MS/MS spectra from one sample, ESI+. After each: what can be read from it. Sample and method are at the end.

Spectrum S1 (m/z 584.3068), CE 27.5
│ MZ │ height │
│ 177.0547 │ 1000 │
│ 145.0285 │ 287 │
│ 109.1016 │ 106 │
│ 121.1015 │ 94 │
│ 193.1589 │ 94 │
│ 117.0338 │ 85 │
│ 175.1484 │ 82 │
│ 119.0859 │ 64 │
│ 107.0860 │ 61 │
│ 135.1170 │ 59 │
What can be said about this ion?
Fragment formulas: 177.0547 C10H9O3+, 145.0285 C9H5O2+, 121.1015 C9H13+, 109.1016 C8H13+. Ion C29H46NO11+, likely [M+NH4]+ of C29H42O11; structure open.

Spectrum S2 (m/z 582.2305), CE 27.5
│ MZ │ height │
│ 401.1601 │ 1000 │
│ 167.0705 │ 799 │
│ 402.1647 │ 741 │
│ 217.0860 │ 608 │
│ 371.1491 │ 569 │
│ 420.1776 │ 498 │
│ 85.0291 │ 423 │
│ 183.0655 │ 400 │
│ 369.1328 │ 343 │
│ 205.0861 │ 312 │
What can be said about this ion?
Losses from the precursor: C6H10O5 to 420.1776. By mass alone: 85.0291 C4H5O2+. Ranked ion formulas (unconfirmed): C24H41NO13P+, score 0.11. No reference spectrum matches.

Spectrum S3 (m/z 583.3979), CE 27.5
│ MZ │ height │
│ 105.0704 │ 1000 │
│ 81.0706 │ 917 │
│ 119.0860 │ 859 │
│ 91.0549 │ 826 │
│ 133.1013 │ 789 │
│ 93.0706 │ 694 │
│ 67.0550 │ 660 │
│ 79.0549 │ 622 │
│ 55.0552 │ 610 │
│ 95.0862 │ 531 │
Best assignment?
By mass alone: 133.1013 C10H13+, 119.0860 C9H11+, 105.0704 C8H9+, 91.0549 C7H7+, 81.0706 C6H9+. Often a marker: 91.0549 (benzyl or tropylium); isomers are possible. Ranked ion formulas (unconfirmed): C29H60O9P+, score 0.26. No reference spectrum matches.

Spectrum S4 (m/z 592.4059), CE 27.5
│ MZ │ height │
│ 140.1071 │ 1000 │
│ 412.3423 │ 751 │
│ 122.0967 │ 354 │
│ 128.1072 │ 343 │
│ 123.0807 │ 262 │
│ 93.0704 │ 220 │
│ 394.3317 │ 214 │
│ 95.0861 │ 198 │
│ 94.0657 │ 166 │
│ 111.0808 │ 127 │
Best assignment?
Losses from the precursor: C6H12O6 to 412.3423. Fragments: 412.3423 C24H46NO4+, 140.1071 C8H14NO+, 122.0967 C8H12N+. Likely the lipid HexCer 24:1;O4 (C30H57NO10, [M+H]+).

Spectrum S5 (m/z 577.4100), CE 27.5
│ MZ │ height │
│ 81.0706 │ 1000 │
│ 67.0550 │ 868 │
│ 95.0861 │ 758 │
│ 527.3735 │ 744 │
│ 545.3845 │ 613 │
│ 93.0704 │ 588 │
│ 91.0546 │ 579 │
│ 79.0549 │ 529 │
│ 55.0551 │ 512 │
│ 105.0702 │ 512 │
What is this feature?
Losses from the precursor: CH4O to 545.3845. Main product ions: 527.3735 C33H51O5+, 95.0861 C7H11+, 81.0706 C6H9+, 67.0550 C5H7+. Ion C34H57O7+, likely [M+H]+ of C34H56O7; structure open.

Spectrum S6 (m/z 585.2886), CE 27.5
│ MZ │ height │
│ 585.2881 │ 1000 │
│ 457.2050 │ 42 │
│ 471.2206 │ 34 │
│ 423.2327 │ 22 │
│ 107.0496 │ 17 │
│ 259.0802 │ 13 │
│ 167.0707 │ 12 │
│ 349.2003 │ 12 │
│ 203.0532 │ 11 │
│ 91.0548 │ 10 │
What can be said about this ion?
Ion formula probably C27H46NaO12+.

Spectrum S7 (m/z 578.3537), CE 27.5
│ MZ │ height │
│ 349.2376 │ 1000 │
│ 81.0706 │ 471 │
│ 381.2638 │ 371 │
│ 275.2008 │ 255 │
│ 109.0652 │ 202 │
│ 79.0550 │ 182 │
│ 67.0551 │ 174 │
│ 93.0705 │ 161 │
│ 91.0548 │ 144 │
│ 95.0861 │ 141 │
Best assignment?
Ion C28H52NO11+, likely [M+NH4]+ of C28H48O11; structure open.

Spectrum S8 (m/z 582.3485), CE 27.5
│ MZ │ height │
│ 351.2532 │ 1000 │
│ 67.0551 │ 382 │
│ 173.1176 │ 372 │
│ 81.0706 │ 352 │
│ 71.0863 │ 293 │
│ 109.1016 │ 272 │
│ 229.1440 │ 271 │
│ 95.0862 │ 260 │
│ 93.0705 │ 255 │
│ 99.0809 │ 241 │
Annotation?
Fragments: 229.1440 C12H21O4+, 173.1176 C9H17O3+, 109.1016 C8H13+, 81.0706 C6H9+, 71.0863 C5H11+, 67.0551 C5H7+. Ion formula probably C27H52NO12+.

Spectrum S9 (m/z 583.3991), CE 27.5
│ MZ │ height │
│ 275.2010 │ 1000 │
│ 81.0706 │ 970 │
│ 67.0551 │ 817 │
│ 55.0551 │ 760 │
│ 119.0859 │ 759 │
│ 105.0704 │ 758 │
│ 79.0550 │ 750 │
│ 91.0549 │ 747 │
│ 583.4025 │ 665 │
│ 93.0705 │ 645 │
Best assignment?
Assigned ions: 275.2010 C18H27O2+, 81.0706 C6H9+, 67.0551 C5H7+, 55.0551 C4H7+. Ion formula probably C36H55O6+.

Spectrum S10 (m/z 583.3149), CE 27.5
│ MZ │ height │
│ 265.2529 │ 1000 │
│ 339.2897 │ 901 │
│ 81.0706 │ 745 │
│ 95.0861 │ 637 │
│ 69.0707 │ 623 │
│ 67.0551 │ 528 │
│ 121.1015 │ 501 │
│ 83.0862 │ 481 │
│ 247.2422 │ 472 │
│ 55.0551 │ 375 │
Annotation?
A weak lead: SQMG 18:1, C27H50O11S, [M+H]+.

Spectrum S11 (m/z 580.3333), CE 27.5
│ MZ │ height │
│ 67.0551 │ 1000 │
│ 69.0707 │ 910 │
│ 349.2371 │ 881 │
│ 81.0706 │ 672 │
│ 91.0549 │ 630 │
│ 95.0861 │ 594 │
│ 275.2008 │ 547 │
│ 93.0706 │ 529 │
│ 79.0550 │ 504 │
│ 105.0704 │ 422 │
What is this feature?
By mass alone: 95.0861 C7H11+, 93.0706 C7H9+, 91.0549 C7H7+, 81.0706 C6H9+, 79.0550 C6H7+. Often a marker: 91.0549 (benzyl or tropylium); isomers are possible. No formula scored well. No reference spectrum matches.

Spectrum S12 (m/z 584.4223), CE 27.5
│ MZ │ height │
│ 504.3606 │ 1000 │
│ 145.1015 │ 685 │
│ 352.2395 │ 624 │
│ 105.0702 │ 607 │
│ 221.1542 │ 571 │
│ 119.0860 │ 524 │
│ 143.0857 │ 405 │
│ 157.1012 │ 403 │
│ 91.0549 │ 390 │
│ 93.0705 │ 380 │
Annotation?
By mass alone: 157.1012 C12H13+, 145.1015 C11H13+, 143.0857 C11H11+, 119.0860 C9H11+, 105.0702 C8H9+. No formula scored well. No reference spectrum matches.

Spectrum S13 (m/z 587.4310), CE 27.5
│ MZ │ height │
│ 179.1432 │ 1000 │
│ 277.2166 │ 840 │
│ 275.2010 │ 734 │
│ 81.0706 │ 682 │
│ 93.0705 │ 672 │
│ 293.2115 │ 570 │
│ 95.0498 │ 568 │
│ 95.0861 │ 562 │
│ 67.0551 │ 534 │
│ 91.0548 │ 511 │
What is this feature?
Fragment formulas: 277.2166 C18H29O2+, 179.1432 C12H19O+. Ion formula probably C36H59O6+.

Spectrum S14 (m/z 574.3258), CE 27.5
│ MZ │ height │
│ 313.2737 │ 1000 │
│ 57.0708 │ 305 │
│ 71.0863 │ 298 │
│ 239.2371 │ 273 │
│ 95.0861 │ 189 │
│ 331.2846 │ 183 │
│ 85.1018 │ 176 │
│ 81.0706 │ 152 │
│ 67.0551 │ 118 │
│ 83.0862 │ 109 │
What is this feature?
A weak lead: SQMG 16:0, C25H48O11S, [M+NH4]+.

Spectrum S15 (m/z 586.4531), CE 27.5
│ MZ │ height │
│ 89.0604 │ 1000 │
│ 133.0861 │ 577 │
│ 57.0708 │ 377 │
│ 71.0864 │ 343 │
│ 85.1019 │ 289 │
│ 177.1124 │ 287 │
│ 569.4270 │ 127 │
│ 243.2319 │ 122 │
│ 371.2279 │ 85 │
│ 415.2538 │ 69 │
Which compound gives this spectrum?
Losses from the precursor: NH3 to 569.4270. Tentatively CCCCCCCCCCCOCCOCCOCCOCCOCCOCCOCCOCCOCCO or a related isomer (C29H60O10, [M+NH4]+). Class: Organooxygen compounds.
Chance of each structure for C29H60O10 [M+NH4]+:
  CCCCCCCCCCCOCCOCCOCCOCCOCCOCCOCCOCCOCCO: 61%
  other: 39%

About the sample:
Source given for the study: Macadamia ternifolia
Acquired on: Q Exactive
Title: Reference metabolome of Macadamia ternifolia, several tissues, redundant spectra removed
